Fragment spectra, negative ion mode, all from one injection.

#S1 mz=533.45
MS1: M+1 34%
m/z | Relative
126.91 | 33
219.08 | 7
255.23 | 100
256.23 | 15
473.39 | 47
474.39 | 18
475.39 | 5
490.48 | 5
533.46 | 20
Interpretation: Ion formula C32H62NaO4-; adduct and structure open. This ion alone may not settle the call. Eluted at 8.9 min.

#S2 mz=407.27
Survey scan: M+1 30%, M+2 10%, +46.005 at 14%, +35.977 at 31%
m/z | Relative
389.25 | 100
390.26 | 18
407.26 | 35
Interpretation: Best ion formula, uncertain: C20H39O8-. A better scan would help confirm this. Confidence 0.79. Eluted at 8.8 min.

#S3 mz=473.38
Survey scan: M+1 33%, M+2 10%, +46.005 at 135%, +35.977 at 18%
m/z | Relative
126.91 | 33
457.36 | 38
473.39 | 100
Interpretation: Ion formula C27H53O6-; adduct and structure open. This ion alone may not settle the call. Eluted at 9.0 min.

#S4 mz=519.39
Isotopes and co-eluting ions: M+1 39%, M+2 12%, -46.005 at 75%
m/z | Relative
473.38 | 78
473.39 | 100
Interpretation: Ion formula C28H55O8-; adduct and structure open. A better scan would help confirm this. Eluted at 8.9 min.

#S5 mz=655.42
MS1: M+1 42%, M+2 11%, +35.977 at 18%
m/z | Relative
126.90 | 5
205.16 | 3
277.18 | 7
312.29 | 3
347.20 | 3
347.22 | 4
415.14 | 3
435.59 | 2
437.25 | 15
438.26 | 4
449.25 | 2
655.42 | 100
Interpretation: Tentatively CC(C)(C)c1cc(CCC(=O)OCC(CO)(CO)COC(=O)CCc2cc(C(C)(C)C)c(O)c(C(C)(C)C)c2)cc(C(C)(C)C)c1O (C39H60O8, [M-H]-). A better scan would help confirm this. Confidence 0.66. Eluted at 9.1 min.
Chance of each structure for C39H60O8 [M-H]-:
- CC(C)(C)c1cc(CCC(=O)OCC(CO)(CO)COC(=O)CCc2cc(C(C)(C)C)c(O)c(C(C)(C)C)c2)cc(C(C)(C)C)c1O: 0.66
- not listed: 0.34

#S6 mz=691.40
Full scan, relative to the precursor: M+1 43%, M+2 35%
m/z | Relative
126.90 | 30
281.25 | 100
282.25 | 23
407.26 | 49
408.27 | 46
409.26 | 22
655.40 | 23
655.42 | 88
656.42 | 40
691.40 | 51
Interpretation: Tentatively CC(C)(C)c1cc(CCC(=O)OCC(CO)(CO)COC(=O)CCc2cc(C(C)(C)C)c(O)c(C(C)(C)C)c2)cc(C(C)(C)C)c1O (C39H60O8, [M+Cl]-). This ion alone may not settle the call. Confidence 0.66. Eluted at 9.2 min.

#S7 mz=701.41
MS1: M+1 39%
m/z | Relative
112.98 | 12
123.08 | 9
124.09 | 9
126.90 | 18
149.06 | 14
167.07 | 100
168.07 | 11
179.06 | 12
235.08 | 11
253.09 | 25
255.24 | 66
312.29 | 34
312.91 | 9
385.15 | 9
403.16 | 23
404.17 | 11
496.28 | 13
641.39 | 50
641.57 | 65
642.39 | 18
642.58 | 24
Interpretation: Ion formula C36H61O13-; adduct and structure open. A better scan would help confirm this. Eluted at 8.9 min.

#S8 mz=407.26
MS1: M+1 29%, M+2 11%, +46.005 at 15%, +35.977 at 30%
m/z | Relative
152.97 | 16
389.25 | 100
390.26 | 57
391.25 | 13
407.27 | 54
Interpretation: Best ion formula, uncertain: C20H39O8-. A better scan would help confirm this. Confidence 0.79. Eluted at 8.9 min.

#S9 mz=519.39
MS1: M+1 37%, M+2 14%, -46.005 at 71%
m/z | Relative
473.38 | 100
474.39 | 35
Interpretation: Ion formula C28H55O8-; adduct and structure open. A better scan would help confirm this. Confidence 0.95. Eluted at 8.9 min.

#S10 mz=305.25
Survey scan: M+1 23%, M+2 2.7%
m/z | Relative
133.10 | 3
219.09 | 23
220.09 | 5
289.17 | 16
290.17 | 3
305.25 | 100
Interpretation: Best ion formula, uncertain: C20H33O2-. A better scan would help confirm this. Eluted at 8.8 min.

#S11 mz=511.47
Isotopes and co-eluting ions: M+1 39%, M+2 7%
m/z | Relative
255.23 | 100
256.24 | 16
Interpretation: Ion formula C32H63O4-; adduct and structure open. A better scan would help confirm this. Confidence 0.97. Eluted at 8.9 min.

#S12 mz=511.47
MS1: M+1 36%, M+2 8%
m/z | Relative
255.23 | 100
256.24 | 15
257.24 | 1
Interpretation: Ion formula C32H63O4-; adduct and structure open. A better scan would help confirm this. Confidence 0.97. Eluted at 9.0 min.

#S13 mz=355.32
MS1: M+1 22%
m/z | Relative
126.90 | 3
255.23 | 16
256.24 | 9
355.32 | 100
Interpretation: Likely formula C22H44O3 ([M-H]-, ion C22H43O3-). Class: Fatty Acyls. A better scan would help confirm this. Confidence 0.85. Eluted at 9.0 min.
Chance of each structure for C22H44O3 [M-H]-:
- 6-hydroxyhexyl hexadecanoate, CCCCCCCCCCCCCCCC(=O)OCCCCCCO: 0.14
- not listed: 0.86

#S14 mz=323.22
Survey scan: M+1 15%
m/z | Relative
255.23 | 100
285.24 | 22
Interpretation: Ion formula C17H32NaO4-; adduct and structure open. This ion alone may not settle the call. Eluted at 8.9 min.

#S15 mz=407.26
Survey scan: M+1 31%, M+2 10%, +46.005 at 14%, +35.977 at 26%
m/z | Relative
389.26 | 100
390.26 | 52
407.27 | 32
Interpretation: Best ion formula, uncertain: C20H39O8-. A better scan would help confirm this. Confidence 0.79. Eluted at 9.0 min.

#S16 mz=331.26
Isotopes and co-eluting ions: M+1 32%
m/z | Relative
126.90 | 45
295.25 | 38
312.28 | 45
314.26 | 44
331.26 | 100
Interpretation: Ion formula C22H35O2-; adduct and structure open. A better scan would help confirm this. Eluted at 9.1 min.

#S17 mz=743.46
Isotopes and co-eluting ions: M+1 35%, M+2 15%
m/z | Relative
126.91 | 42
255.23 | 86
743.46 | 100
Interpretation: Best ion formula, uncertain: C39H67O13-. A better scan would help confirm this. Confidence 0.88. Eluted at 9.0 min.

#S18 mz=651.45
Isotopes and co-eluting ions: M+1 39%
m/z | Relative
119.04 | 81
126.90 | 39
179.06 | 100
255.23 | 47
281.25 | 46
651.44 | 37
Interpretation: Best ion formula, uncertain: C37H63O9-. A better scan would help confirm this. Confidence 0.74. Eluted at 9.1 min.

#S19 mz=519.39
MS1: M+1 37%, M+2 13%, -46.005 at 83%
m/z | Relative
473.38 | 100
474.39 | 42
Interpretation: Ion formula C28H55O8-; adduct and structure open. A better scan would help confirm this. Confidence 0.92. Eluted at 8.8 min.

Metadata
Species: Asparagopsis taxiformis
Acquired on: Bruker timsTOF
Study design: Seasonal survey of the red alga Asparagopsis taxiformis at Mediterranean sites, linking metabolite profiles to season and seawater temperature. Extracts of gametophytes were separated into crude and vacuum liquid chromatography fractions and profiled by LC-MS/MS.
Sampling year: 2022
Time: Winter
Material: gametophyte thalli
This injection: site: Shikmona
Data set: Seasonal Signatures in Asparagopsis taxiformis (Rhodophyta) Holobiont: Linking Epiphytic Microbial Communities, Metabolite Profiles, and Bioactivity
